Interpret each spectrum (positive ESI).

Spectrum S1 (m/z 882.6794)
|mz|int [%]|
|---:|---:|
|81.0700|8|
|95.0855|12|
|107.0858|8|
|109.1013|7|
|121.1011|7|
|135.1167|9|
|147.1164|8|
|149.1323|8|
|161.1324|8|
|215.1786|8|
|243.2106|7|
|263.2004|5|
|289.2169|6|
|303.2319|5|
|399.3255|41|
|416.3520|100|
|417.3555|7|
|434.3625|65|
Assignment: Low-mass fragments fit 147.1164 C11H15+, 135.1167 C10H15+, 95.0855 C7H11+. Retention 5.4 min.

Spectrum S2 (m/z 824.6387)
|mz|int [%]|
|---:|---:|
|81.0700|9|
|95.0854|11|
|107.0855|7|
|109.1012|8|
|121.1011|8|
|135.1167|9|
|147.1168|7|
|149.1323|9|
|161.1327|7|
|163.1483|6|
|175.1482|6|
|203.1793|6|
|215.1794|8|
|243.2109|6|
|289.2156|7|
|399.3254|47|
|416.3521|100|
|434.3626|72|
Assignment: Low-mass fragments fit 149.1323 C11H17+, 135.1167 C10H15+, 95.0854 C7H11+. Retention 5.4 min.

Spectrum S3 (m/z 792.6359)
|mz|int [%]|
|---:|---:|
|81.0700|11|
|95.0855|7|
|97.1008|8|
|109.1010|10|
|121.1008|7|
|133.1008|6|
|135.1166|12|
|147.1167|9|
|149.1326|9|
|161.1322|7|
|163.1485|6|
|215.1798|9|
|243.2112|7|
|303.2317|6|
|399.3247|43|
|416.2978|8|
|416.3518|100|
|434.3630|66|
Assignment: Low-mass fragments fit 135.1166 C10H15+, 109.1010 C8H13+, 81.0700 C6H9+. Retention 5.5 min.

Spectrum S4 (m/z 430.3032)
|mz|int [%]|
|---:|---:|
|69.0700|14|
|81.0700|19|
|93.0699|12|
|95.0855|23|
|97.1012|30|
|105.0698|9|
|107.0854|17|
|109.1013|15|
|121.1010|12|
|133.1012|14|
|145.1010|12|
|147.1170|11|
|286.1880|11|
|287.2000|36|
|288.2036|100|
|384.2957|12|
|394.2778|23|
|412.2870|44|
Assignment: Best ion formula, uncertain: C27H41O4+. What was isolated is the M+1 isotope of that ion. Retention 5.5 min.

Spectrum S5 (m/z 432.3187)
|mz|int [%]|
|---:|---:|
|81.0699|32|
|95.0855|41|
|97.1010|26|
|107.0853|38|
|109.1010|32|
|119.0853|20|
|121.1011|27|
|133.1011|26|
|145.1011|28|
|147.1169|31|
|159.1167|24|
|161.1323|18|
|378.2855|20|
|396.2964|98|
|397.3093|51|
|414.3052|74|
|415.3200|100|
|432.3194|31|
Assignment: Best ion formula, uncertain: C27H43O4+. What was isolated is the M+1 isotope of that ion. Retention 5.5 min.

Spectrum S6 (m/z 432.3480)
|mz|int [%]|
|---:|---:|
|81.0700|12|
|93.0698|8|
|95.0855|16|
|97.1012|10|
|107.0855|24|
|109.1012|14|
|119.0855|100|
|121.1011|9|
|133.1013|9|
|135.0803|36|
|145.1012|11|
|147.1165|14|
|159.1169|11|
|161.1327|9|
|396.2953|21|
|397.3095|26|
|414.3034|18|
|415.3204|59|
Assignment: Main product ions: 415.3204 C27H43O3+, 119.0855 C9H11+. Best ion formula, uncertain: C27H46NO3+. Retention 5.5 min.

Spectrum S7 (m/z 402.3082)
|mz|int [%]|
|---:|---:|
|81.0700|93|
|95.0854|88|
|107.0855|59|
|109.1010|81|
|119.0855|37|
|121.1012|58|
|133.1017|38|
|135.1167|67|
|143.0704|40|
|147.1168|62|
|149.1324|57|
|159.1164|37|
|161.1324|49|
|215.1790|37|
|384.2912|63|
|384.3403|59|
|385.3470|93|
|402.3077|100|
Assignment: Ion formula C26H41O3+; adduct and structure open. What was isolated is the M+1 isotope of that ion. Retention 5.6 min.

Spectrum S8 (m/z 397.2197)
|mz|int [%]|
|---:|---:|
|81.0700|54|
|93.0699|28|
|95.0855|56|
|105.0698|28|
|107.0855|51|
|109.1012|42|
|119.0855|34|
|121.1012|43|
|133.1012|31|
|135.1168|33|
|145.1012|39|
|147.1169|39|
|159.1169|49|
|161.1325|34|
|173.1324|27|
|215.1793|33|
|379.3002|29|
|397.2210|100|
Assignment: Candidate ion formulas, none certain: C25H33O2S+, score 0.37; C19H34NaO7+, score 0.12. Low-mass fragments fit 107.0855 C8H11+, 95.0855 C7H11+, 81.0700 C6H9+. Retention 5.7 min.

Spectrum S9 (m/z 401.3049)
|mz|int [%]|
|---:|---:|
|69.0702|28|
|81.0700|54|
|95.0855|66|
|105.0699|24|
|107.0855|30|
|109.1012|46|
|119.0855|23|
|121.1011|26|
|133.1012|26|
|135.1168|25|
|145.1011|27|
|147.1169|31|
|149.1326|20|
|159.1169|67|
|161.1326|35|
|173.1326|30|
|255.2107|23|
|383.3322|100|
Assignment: Ion formula C26H41O3+; adduct and structure open. Likely class: Steroids and steroid derivatives. Retention 5.7 min.
Candidates, with the chance of each: Inecalcitol, CC(CC#CC(C)(C)O)C1CCC2C(=CC=C3CC(O)CC(O)C3)CCCC21C as [M+H]+ 11%; Dihomoavicholic acid, CC(CCCCC(=O)O)C1C(O)CC2C3C(O)CC4CC(O)CCC4(C)C3CCC21C as [M+H-2H2O]+ 6%; CC(CCCCC(=O)O)C1CCC2C3C(O)C(O)C4CC(O)CCC4(C)C3CCC12C as [M+H-2H2O]+ 5%; none of these 78%

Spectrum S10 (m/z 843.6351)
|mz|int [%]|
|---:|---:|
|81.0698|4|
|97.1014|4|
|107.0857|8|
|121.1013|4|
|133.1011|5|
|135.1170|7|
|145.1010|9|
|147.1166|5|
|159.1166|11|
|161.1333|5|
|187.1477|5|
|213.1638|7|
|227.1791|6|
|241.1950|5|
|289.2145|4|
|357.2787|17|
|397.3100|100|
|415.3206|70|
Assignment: Low-mass fragments fit 159.1166 C12H15+, 145.1010 C11H13+, 107.0857 C8H11+. Retention 5.8 min.

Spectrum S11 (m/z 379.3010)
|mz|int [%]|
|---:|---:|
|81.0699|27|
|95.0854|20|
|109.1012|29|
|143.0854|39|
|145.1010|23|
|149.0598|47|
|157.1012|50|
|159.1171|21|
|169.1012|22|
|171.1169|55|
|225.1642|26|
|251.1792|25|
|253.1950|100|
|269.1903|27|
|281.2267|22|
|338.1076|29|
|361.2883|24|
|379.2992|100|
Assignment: Ion formula C27H39O+; adduct and structure open. This scan alone may not settle the call. Retention 5.9 min.

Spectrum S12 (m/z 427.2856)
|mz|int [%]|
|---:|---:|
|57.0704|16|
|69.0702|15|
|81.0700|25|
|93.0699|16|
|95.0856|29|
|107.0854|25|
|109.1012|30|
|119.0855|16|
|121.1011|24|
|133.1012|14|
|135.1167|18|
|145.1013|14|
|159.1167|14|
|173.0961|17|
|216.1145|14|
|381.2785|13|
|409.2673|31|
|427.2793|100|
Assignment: Low-mass fragments fit 109.1012 C8H13+, 107.0854 C8H11+, 95.0856 C7H11+. Retention 5.9 min.

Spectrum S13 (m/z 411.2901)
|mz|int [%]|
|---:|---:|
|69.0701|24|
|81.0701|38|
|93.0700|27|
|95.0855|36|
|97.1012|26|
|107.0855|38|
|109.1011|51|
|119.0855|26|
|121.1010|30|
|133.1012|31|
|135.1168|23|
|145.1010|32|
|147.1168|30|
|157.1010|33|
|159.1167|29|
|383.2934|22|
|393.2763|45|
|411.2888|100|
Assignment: Low-mass fragments fit 109.1011 C8H13+, 107.0855 C8H11+, 81.0701 C6H9+. Retention 6.0 min.

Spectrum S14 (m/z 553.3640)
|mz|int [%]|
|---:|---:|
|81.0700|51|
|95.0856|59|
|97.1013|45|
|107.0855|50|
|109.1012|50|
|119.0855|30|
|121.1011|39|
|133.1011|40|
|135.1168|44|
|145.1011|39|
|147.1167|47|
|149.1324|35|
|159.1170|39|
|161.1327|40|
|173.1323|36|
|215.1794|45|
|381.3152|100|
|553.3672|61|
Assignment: Candidate ion formulas, none certain: C31H54O6P+, score 0.31; C33H49N2O5+, score 0.29. Low-mass fragments fit 107.0855 C8H11+, 95.0856 C7H11+, 81.0700 C6H9+. Retention 6.1 min.

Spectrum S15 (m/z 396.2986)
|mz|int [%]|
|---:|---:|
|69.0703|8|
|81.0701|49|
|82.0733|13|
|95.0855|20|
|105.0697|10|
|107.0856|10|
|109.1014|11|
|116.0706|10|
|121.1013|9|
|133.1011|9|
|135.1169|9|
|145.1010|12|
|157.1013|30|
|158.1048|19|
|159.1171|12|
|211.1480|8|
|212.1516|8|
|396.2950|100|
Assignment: Low-mass fragments fit 157.1013 C12H13+, 95.0855 C7H11+, 81.0701 C6H9+. Retention 6.1 min.

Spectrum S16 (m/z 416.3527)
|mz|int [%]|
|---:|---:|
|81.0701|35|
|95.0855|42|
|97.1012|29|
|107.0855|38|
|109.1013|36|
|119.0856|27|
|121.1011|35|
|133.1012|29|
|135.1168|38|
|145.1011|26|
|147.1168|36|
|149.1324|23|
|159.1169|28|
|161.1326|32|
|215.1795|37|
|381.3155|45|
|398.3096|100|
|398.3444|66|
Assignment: Peaks explained: 381.3155 C27H41O+, 107.0855 C8H11+, 95.0855 C7H11+. Best ion formula, uncertain: C27H46NO2+. Likely class: Steroids and steroid derivatives. Retention 6.1 min.
Candidates, with the chance of each: CC(CCCC(C)C1CCC2C3CCC4CC(O)CCC4(C)C3CC(O)C12C)C(N)=O as [M+H-H2O]+ (in silico) 10%; CC(CCCC(C)C1CCC2C3CC=C4CC(O)CCC4(C)C3CCC12C)C(N)=O as [M+H]+ 6%; none of these 84%

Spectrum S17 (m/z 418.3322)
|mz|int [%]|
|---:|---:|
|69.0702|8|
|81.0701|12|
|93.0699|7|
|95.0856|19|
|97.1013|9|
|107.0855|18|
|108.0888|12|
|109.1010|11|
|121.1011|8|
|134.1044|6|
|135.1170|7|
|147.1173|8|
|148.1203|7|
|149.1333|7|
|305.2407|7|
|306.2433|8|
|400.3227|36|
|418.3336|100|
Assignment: Fragment formulas: 109.1010 C8H13+, 107.0855 C8H11+, 95.0856 C7H11+, 81.0701 C6H9+. Best ion formula, uncertain: C26H44NO3+. Retention 6.2 min.

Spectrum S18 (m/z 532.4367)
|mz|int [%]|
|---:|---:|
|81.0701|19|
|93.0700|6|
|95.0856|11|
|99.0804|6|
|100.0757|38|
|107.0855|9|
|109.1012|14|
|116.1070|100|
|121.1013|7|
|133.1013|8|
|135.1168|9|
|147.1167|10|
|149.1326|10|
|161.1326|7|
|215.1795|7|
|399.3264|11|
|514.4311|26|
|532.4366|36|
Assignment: Candidate ion formulas, none certain: C33H58NO4+, score 0.77. Under C33H58NO4+: main product ions: 109.1012 C8H13+, 81.0701 C6H9+. Retention 6.2 min.

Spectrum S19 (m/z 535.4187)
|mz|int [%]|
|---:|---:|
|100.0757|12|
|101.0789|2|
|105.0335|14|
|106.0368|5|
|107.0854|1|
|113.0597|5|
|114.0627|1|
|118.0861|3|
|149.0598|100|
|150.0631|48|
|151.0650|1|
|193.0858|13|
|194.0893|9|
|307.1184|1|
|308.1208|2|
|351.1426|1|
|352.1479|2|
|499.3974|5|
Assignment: Best ion formula, uncertain: C32H56NO5+. What was isolated is the M+1 isotope of that ion. Retention 6.3 min.

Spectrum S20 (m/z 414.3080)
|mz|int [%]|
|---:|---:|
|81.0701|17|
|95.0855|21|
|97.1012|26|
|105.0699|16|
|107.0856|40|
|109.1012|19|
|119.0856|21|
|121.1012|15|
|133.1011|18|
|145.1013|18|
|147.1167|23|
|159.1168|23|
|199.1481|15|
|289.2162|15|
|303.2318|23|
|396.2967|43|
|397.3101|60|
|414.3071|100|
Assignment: Ion formula C27H41O3+; adduct and structure open. What was isolated is the M+1 isotope of that ion. Retention 6.3 min.

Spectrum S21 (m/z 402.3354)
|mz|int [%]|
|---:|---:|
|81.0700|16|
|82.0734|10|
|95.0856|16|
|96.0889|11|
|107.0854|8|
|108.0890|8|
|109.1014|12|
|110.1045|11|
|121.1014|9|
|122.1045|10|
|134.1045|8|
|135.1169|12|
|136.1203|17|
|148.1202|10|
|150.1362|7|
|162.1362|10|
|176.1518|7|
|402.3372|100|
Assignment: Low-mass fragments fit 109.1014 C8H13+, 95.0856 C7H11+, 81.0700 C6H9+. Retention 6.3 min.

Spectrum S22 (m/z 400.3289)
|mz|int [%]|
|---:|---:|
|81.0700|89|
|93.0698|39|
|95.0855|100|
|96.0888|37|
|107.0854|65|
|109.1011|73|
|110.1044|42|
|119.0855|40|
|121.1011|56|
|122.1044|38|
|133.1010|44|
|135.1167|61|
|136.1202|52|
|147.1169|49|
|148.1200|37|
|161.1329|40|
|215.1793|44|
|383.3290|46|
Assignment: Ion formula C27H43O2+; adduct and structure open. What was isolated is the M+1 isotope of that ion. Retention 6.5 min.

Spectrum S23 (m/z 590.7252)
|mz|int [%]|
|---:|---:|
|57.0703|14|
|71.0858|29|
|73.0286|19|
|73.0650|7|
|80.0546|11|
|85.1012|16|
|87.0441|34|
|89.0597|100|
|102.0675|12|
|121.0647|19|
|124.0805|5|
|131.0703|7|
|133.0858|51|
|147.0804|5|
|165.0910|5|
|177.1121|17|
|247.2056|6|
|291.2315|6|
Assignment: Low-mass fragments fit 89.0597 C4H9O2+, 87.0441 C4H7O2+, 71.0858 C5H11+. Retention 6.5 min.

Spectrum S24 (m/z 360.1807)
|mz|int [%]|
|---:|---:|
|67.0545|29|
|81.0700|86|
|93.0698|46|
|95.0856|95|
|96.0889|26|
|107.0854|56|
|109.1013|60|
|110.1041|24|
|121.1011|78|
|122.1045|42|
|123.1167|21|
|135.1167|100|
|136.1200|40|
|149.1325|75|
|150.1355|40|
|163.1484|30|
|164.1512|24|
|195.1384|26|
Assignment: Candidate ion formulas, none certain: C20H26NO5+, score 0.48. Low-mass fragments fit 135.1167 C10H15+, 95.0856 C7H11+, 81.0700 C6H9+. Retention 6.6 min.

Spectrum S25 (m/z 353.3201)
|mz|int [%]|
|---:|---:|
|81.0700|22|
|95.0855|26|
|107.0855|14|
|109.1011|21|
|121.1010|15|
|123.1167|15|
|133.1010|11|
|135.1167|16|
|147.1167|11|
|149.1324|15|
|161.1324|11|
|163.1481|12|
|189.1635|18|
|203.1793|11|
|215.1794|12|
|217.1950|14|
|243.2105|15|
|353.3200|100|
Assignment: Assigned ions: 189.1635 C14H21+, 135.1167 C10H15+, 123.1167 C9H15+, 109.1011 C8H13+, 95.0855 C7H11+, 81.0700 C6H9+. Best ion formula, uncertain: C26H41+. Retention 6.8 min.

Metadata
Source given for the study: environmental samples
MS platform: Q Exactive
Sample: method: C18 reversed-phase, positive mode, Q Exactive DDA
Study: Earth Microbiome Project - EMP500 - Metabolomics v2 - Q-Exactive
